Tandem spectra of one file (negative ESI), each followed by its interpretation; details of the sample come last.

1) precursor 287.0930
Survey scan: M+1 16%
> [93.035,68] <C6H5O->
> [96.960,317]
> [139.040,131] <C7H7O3->
> [181.051,999] <C9H9O4->
> [214.206,53]
> [226.073,62]
> [287.089,358] <C16H15O5- (precursor)>
Call: Best ion formula, uncertain: C16H15O5-. Confidence 0.74. Retention 11.7 min. Collision energy 30.

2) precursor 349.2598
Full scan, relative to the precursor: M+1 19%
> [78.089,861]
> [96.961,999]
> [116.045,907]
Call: Best ion formula, uncertain: C18H37O6-. This ion alone may not settle the call. Retention 11.8 min. Collision energy 30.

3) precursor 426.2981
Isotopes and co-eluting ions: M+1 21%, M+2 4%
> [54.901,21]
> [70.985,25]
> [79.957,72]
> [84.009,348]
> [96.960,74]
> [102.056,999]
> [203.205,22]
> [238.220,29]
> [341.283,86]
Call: Tentative formulas, best first: C22H40N3O5- (62% of fragment height). If right, neutral C22H41N3O5, [M-H]-. Assuming C22H40N3O5-: peaks explained: 102.056 C4H8NO2-, 84.009 C3H2NO2-. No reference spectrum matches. Retention 12.0 min. Collision energy 30.

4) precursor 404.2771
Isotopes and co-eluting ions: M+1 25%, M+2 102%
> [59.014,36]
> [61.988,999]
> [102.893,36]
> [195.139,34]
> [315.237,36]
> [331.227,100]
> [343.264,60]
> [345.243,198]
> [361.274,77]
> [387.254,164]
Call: Tentative formulas, best first: C19H38N3O6- (42% of fragment height). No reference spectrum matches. Retention 12.0 min. Collision energy 30.

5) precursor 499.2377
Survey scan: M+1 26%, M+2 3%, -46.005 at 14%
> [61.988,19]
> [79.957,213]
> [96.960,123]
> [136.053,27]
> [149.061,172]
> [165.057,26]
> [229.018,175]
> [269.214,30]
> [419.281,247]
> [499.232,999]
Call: Mass differences fit SO3 to 419.281. Tentative formulas, best first: C25H39O8S- (79% of fragment height). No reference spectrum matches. Retention 12.0 min. Collision energy 30.

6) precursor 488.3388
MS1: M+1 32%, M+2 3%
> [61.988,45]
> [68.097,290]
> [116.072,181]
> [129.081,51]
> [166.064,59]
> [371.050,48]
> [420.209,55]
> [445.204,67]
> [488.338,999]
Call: Best ion formula, uncertain: C29H46NO5-. This ion alone may not settle the call. Retention 12.1 min. Collision energy 30.

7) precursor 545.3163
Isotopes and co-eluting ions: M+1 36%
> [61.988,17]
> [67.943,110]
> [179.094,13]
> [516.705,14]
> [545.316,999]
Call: Best ion formula, uncertain: C28H49O8S-. This ion alone may not settle the call. Retention 12.2 min. Collision energy 30.

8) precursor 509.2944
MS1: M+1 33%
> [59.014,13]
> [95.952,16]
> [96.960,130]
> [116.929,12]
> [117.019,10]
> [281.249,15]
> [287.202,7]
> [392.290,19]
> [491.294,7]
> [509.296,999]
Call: Tentative formulas, best first: C28H45O6S- (53% of fragment height). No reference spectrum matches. Retention 12.3 min. Collision energy 30.

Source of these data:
Instrument: Thermo Scientific Q Exactive Plus
